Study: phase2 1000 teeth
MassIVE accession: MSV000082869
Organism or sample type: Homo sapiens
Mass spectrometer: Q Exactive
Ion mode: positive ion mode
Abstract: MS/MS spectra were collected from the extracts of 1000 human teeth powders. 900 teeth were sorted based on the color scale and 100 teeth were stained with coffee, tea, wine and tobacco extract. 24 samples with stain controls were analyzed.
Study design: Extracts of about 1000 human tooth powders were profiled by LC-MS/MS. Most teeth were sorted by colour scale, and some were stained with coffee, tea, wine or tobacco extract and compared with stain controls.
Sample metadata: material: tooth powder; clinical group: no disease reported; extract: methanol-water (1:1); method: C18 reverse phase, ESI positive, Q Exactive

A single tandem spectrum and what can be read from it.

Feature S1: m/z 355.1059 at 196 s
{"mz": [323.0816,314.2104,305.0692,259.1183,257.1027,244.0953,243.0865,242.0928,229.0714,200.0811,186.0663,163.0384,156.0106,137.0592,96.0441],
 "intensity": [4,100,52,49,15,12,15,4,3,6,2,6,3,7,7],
 "ion": ["C13H15N4O4S+ (loss of CH4O)","","C13H13N4O3S+ (loss of CH6O2)","C13H15N4O2+ (loss of CH4O3S)","C13H13N4O2+ (loss of CH6O3S)","C12H12N4O2+•","C12H11N4O2+","C13H12N3O2+","","C11H10N3O+","","C9H7O3+","","C8H9O2+","C5H6NO+"]}
Best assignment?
C14H19N4O5S+; most likely C14H18N4O5S as [M+H]+. No structure assigned. A better scan would help confirm this. (p = 0.88)
